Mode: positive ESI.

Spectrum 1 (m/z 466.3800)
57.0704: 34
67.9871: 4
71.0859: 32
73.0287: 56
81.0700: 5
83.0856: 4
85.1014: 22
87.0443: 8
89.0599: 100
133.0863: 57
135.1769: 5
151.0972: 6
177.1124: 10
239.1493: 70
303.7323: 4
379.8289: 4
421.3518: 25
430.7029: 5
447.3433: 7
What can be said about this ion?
By mass alone: 89.0599 C4H9O2+, 87.0443 C4H7O2+, 85.1014 C6H13+, 73.0287 C3H5O2+, 71.0859 C5H11+, 57.0704 C4H9+. tR 6.9 min.

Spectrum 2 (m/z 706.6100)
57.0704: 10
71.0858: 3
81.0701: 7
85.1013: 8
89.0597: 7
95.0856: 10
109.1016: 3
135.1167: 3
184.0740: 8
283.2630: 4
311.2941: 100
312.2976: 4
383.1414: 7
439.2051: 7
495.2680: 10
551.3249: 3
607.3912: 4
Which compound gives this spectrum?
Formula candidates: C40H85NO6P+ (75% of fragment height). By mass alone: 95.0856 C7H11+, 89.0597 C4H9O2+, 85.1013 C6H13+, 81.0701 C6H9+, 57.0704 C4H9+. tR 6.9 min.

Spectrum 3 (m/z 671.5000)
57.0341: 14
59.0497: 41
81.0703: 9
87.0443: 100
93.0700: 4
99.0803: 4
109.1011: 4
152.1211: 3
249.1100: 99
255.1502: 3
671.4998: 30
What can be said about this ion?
Formula candidates: C40H67N2O6+ (75% of fragment height). By mass alone: 87.0443 C4H7O2+, 81.0703 C6H9+, 59.0497 C3H7O+, 57.0341 C3H5O+. tR 6.9 min.

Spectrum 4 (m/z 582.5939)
281.2946: 37 = C18H37N2+
282.2786: 100 = C18H36NO+
283.2828: 8
299.3050: 28 = C18H39N2O+
537.5356: 16 = C34H69N2O2+ (C2H7N lost)
What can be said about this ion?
Tentative composition C36H76N3O2+. Confidence 0.58. tR 7.0 min.
Possible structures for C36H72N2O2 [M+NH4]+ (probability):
  16% N-[2-(hexadecanoylamino)ethyl]octadecanamide, CCCCCCCCCCCCCCCCCC(=O)NCCNC(=O)CCCCCCCCCCCCCCC
  84% something else

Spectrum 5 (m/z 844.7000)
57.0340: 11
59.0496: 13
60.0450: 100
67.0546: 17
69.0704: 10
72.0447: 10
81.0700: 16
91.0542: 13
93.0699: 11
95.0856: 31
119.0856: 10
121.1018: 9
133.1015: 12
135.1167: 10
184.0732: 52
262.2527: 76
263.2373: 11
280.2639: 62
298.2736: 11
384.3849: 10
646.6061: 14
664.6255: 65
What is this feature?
By mass alone: 135.1167 C10H15+, 133.1015 C10H13+, 121.1018 C9H13+, 119.0856 C9H11+, 95.0856 C7H11+, 93.0699 C7H9+, 91.0542 C7H7+, 81.0700 C6H9+, 72.0447 C3H6NO+, 69.0704 C5H9+, 67.0546 C5H7+, 60.0450 C2H6NO+, 59.0496 C3H7O+, 57.0340 C3H5O+. tR 7.1 min.

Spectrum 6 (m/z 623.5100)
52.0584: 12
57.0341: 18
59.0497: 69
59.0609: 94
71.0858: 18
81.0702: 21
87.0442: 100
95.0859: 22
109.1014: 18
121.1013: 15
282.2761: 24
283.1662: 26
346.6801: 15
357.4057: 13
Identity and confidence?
By mass alone: 121.1013 C9H13+, 109.1014 C8H13+, 95.0859 C7H11+, 87.0442 C4H7O2+, 81.0702 C6H9+, 71.0858 C5H11+, 59.0609 C2H7N2+, 59.0497 C3H7O+, 57.0341 C3H5O+. tR 7.3 min.

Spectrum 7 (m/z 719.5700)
59.0496: 19 = C3H7O+
81.0700: 7 = C6H9+
87.0442: 14 = C4H7O2+
117.0909: 5 = C6H13O2+
184.0734: 15 = C5H15NO4P+
411.3623: 100
412.3668: 11
719.5622: 6
Annotation?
Likely formula C39H79N2O7P ([M+H]+, ion C39H80N2O7P+). A better scan would help confirm this. Confidence 0.81. tR 7.4 min.

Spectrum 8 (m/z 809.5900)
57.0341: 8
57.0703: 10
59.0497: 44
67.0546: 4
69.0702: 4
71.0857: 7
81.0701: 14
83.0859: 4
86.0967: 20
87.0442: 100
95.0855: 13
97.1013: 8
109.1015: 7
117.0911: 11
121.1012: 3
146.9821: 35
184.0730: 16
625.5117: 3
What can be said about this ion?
By mass alone: 109.1015 C8H13+, 97.1013 C7H13+, 95.0855 C7H11+, 87.0442 C4H7O2+, 86.0967 C5H12N+, 81.0701 C6H9+, 71.0857 C5H11+, 59.0497 C3H7O+, 57.0703 C4H9+, 57.0341 C3H5O+. tR 7.4 min.

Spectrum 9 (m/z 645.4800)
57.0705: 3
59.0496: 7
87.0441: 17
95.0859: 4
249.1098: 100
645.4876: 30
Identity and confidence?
By mass alone: 87.0441 C4H7O2+, 59.0496 C3H7O+. tR 7.5 min.

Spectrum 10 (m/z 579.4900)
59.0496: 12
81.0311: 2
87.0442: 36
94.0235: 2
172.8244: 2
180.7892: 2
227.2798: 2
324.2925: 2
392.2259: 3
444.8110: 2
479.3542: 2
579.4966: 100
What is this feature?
Formula candidates: C38H63N2O2+ (42% of fragment height). By mass alone: 87.0442 C4H7O2+, 59.0496 C3H7O+. tR 7.5 min.

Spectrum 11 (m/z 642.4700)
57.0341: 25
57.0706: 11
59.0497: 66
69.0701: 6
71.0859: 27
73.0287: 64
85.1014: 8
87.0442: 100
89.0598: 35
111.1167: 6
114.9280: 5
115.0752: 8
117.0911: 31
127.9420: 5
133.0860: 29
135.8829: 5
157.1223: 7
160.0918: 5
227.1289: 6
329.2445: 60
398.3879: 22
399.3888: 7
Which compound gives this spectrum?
By mass alone: 111.1167 C8H15+, 89.0598 C4H9O2+, 87.0442 C4H7O2+, 85.1014 C6H13+, 73.0287 C3H5O2+, 71.0859 C5H11+, 69.0701 C5H9+, 59.0497 C3H7O+, 57.0706 C4H9+, 57.0341 C3H5O+. tR 7.6 min.

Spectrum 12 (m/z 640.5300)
57.0705: 7 = C4H9+
59.0496: 11 = C3H7O+
71.0857: 8 = C5H11+
81.0701: 24 = C6H9+
83.0857: 11 = C6H11+
95.0855: 29 = C7H11+
97.1018: 7 = C7H13+
109.1015: 22 = C8H13+
121.1013: 8 = C9H13+
135.1168: 25 = C10H15+
147.1169: 35 = C11H15+
149.1330: 9 = C11H17+
161.1328: 39 = C12H17+
175.1480: 10 = C13H19+
189.1645: 18 = C14H21+
203.1801: 8 = C15H23+
215.1801: 7 = C16H23+
227.1283: 38 = C12H19O4+
329.2429: 40
397.3835: 100 = C29H49+
398.3895: 8
447.3413: 6
Best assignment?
Likely formula C41H66O4 ([M+NH4]+, ion C41H70NO4+). Confidence 0.79. tR 7.6 min.

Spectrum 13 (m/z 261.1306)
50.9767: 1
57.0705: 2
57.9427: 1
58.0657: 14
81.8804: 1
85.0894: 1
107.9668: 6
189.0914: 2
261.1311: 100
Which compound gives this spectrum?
By mass alone: 58.0657 C3H8N+, 57.0705 C4H9+. tR 7.6 min.

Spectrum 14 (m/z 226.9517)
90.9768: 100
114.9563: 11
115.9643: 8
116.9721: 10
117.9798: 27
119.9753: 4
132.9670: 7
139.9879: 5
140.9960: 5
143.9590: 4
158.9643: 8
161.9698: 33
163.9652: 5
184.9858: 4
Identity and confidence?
Reads as inorganic or metal-containing ion. Confidence 0.80. tR 7.6 min.

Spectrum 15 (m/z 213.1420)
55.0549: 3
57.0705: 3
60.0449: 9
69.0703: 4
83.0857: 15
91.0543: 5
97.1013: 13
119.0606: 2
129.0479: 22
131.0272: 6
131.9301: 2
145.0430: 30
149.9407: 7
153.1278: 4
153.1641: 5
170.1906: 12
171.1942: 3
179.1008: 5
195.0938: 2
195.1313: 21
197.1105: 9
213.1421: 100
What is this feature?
Precursor loses H2O to 195.1313. By mass alone: 153.1641 C11H21+, 97.1013 C7H13+, 83.0857 C6H11+, 69.0703 C5H9+, 57.0705 C4H9+, 55.0549 C4H7+. tR 7.7 min.

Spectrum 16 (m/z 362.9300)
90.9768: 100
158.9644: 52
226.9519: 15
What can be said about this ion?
Reads as salt cluster ion (C2H9O10SNa6+). Confidence 0.97. tR 7.7 min.

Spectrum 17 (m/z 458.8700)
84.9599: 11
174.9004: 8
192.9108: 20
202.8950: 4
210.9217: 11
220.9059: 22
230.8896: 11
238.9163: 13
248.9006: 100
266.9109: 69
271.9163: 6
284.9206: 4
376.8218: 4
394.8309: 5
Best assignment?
Reads as inorganic or metal-containing ion. Confidence 0.80. tR 7.8 min.

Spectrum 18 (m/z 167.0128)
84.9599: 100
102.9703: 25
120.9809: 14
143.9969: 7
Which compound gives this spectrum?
Reads as inorganic or metal-containing ion. Confidence 0.80. tR 8.4 min.

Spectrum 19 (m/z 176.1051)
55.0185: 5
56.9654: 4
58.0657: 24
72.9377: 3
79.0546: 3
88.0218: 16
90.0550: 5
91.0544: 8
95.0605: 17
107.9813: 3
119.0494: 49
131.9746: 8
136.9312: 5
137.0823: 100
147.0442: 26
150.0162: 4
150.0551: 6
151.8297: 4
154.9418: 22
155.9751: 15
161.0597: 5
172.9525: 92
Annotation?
Tentative composition C9H15NNaO+. Another ion of the same compound would help confirm this. Some main peaks are unassigned, so the spectrum may be mixed. tR 8.9 min.

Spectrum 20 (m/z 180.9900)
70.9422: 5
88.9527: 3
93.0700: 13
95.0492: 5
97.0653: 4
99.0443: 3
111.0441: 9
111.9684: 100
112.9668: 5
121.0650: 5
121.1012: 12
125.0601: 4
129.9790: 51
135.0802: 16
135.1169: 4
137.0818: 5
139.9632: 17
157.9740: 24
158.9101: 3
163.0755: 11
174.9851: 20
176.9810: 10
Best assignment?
Reads as calcium adduct ion (CaC3H6N2O3Na+). Confidence 0.59. tR 9.0 min.

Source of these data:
Mass spectrometer: Q Exactive
Run type: blank
Method: C18 positive ESI, Q Exactive
Project: Amerindians UrbanizationGradient
Keywords: feces, urine, skin, urban
